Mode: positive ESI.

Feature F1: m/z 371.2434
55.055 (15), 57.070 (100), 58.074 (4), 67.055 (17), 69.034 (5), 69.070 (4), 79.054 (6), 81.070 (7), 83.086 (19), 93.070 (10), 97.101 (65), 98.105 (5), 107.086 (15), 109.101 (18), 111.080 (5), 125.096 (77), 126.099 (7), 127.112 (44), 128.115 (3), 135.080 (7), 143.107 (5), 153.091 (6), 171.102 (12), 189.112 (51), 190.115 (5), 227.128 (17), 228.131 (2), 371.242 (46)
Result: Tentative composition C20H35O6+. Estimated probability 0.88. Elutes at 3.9 min.
Assigned peaks: m/z 371.242 precursor | m/z 227.128 C12H19O4+ | m/z 189.112 C9H17O4+ | m/z 171.102 C9H15O3+ | m/z 153.091 C9H13O2+ | m/z 143.107 C8H15O2+ | m/z 135.080 C9H11O+ | m/z 127.112 C8H15O+ | m/z 125.096 C8H13O+ | m/z 111.080 C7H11O+ | m/z 109.101 C8H13+ | m/z 107.086 C8H11+ | m/z 97.101 C7H13+ | m/z 93.070 C7H9+ | m/z 83.086 C6H11+ | m/z 81.070 C6H9+ | m/z 79.054 C6H7+ | m/z 69.034 C4H5O+ | m/z 67.055 C5H7+ | m/z 57.070 C4H9+ | m/z 55.055 C4H7+

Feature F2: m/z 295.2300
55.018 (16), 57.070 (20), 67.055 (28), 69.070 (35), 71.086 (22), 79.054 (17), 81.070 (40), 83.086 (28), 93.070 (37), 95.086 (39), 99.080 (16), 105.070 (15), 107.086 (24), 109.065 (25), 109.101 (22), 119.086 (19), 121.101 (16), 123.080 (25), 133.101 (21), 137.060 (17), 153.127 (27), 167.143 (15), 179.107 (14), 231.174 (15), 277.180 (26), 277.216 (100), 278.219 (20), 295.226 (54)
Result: Fragments with one fitting formula: 95.086 C7H11+, 93.070 C7H9+, 83.086 C6H11+, 81.070 C6H9+, 79.054 C6H7+, 71.086 C5H11+, 69.070 C5H9+, 67.055 C5H7+, 57.070 C4H9+, 55.018 C3H3O+. Elutes at 3.9 min.

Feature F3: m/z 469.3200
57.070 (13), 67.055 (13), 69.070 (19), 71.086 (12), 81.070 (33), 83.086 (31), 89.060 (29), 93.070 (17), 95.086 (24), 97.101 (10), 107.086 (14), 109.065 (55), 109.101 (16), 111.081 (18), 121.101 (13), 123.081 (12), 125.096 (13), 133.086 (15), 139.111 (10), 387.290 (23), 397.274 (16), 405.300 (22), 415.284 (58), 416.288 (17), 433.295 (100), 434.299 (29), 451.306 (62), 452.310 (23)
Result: Ion C23H49O7S+, likely [M+H]+ of C23H48O7S; structure open. This scan alone may not settle the call. Estimated probability 0.70. Elutes at 3.9 min.
Structure candidates for C23H48O7S [M+H]+, most likely first: 0.30 OCCOCCOCCOCCOCCOCCOCCCCCCCCCCCS | 0.03 CCCCCCCCCCC(S)OCCOCCOCCOCCOCCOCCO | 0.67 other
Assigned peaks: m/z 139.111 C9H15O+ | m/z 133.086 C6H13O3+ | m/z 125.096 C8H13O+ | m/z 123.081 C8H11O+ | m/z 121.101 C9H13+ | m/z 111.081 C7H11O+ | m/z 109.101 C8H13+ | m/z 109.065 C7H9O+ | m/z 107.086 C8H11+ | m/z 97.101 C7H13+ | m/z 95.086 C7H11+ | m/z 93.070 C7H9+ | m/z 89.060 C4H9O2+ | m/z 83.086 C6H11+ | m/z 81.070 C6H9+ | m/z 71.086 C5H11+ | m/z 69.070 C5H9+ | m/z 67.055 C5H7+ | m/z 57.070 C4H9+

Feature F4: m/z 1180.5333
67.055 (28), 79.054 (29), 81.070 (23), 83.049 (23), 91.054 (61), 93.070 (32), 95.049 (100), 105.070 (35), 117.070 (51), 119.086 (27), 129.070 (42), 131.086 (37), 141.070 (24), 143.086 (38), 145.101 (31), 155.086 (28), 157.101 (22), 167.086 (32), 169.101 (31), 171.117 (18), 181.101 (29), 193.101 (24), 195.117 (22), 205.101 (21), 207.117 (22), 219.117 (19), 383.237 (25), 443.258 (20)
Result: Fragments with one fitting formula: 171.117 C13H15+, 169.101 C13H13+, 157.101 C12H13+, 155.086 C12H11+, 145.101 C11H13+, 143.086 C11H11+, 141.070 C11H9+, 131.086 C10H11+, 129.070 C10H9+, 119.086 C9H11+, 117.070 C9H9+, 105.070 C8H9+, 95.049 C6H7O+, 93.070 C7H9+, 91.054 C7H7+, 83.049 C5H7O+, 81.070 C6H9+, 79.054 C6H7+, 67.055 C5H7+. Elutes at 3.9 min.

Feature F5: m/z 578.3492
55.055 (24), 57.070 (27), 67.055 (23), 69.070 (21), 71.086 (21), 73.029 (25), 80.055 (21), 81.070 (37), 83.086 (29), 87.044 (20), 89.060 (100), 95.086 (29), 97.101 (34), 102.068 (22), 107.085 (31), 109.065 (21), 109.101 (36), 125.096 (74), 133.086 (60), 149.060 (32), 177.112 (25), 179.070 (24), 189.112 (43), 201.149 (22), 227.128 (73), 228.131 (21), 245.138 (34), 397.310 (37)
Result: Fragments with one fitting formula: 133.086 C6H13O3+, 125.096 C8H13O+, 109.101 C8H13+, 109.065 C7H9O+, 107.085 C8H11+, 97.101 C7H13+, 95.086 C7H11+, 89.060 C4H9O2+, 87.044 C4H7O2+, 83.086 C6H11+, 81.070 C6H9+, 73.029 C3H5O2+, 71.086 C5H11+, 69.070 C5H9+, 67.055 C5H7+, 57.070 C4H9+, 55.055 C4H7+. Elutes at 3.9 min.

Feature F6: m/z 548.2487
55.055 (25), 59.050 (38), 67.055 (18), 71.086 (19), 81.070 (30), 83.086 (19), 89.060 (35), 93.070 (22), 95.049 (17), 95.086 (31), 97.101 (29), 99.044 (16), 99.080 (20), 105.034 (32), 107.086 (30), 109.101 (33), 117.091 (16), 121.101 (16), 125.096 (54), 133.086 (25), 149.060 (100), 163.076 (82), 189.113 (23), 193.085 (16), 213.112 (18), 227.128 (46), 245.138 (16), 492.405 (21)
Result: Tentative composition C28H38NO10+. Estimated probability 0.57. Elutes at 3.9 min.
Structure candidates for C28H34O10 [M+NH4]+, most likely first: 0.30 bis[2-(2-benzoyloxyethoxy)ethyl] hexanedioate, O=C(CCCCC(=O)OCCOCCOC(=O)c1ccccc1)OCCOCCOC(=O)c1ccccc1 | 0.70 other
Assigned peaks: m/z 245.138 C12H21O5+ | m/z 227.128 C12H19O4+ | m/z 213.112 C11H17O4+ | m/z 193.085 C11H13O3+ | m/z 189.113 C9H17O4+ | m/z 163.076 C10H11O2+ | m/z 149.060 C9H9O2+ | m/z 133.086 C6H13O3+ | m/z 125.096 C8H13O+ | m/z 121.101 C9H13+ | m/z 117.091 C6H13O2+ | m/z 109.101 C8H13+ | m/z 107.086 C8H11+ | m/z 105.034 C7H5O+ | m/z 99.080 C6H11O+ | m/z 99.044 C5H7O2+ | m/z 97.101 C7H13+ | m/z 95.086 C7H11+ | m/z 95.049 C6H7O+ | m/z 93.070 C7H9+ | m/z 89.060 C4H9O2+ | m/z 83.086 C6H11+ | m/z 81.070 C6H9+ | m/z 71.086 C5H11+ | m/z 67.055 C5H7+ | m/z 59.050 C3H7O+ | m/z 55.055 C4H7+

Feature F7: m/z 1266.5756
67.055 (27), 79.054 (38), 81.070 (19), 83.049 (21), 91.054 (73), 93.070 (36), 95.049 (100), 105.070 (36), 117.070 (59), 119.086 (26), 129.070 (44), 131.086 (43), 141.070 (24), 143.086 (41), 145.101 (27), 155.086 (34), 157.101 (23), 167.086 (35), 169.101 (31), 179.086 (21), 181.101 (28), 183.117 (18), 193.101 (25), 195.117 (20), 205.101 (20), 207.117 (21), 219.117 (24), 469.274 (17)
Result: Fragments with one fitting formula: 169.101 C13H13+, 157.101 C12H13+, 155.086 C12H11+, 145.101 C11H13+, 143.086 C11H11+, 141.070 C11H9+, 131.086 C10H11+, 129.070 C10H9+, 119.086 C9H11+, 117.070 C9H9+, 105.070 C8H9+, 95.049 C6H7O+, 93.070 C7H9+, 91.054 C7H7+, 83.049 C5H7O+, 81.070 C6H9+, 79.054 C6H7+, 67.055 C5H7+. Elutes at 4.0 min.

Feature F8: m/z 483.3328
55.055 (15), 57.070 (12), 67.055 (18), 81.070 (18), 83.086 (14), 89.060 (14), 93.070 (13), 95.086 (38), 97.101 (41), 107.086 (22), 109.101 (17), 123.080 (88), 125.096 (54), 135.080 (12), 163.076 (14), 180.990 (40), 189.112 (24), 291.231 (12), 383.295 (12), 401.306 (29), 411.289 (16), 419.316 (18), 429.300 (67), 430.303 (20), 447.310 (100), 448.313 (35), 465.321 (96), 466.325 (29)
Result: Tentative composition C27H47O7+. This scan alone may not settle the call. Estimated probability 0.82. Elutes at 4.0 min.
Assigned peaks: m/z 465.321 C27H45O6+ (loss of H2O) | m/z 447.310 C27H43O5+ (loss of 2 H2O) | m/z 429.300 C27H41O4+ (loss of 3 H2O) | m/z 419.316 C26H43O4+ (loss of CH2O2 + H2O) | m/z 411.289 C27H39O3+ (loss of H8O4) | m/z 401.306 C26H41O3+ (loss of CH6O4) | m/z 383.295 C26H39O2+ | m/z 291.231 C19H31O2+ | m/z 189.112 C9H17O4+ | m/z 163.076 C10H11O2+ | m/z 135.080 C9H11O+ | m/z 125.096 C8H13O+ | m/z 123.080 C8H11O+ | m/z 109.101 C8H13+ | m/z 107.086 C8H11+ | m/z 97.101 C7H13+ | m/z 95.086 C7H11+ | m/z 93.070 C7H9+ | m/z 83.086 C6H11+ | m/z 81.070 C6H9+ | m/z 67.055 C5H7+ | m/z 57.070 C4H9+ | m/z 55.055 C4H7+

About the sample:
Source: Homo sapiens
Mass spectrometer: Q Exactive
Sample: time: day 1; method: C18 reverse phase, positive ESI, Q Exactive; material: oral cavity swab; extract: ethanol-water (9:1)
Accession: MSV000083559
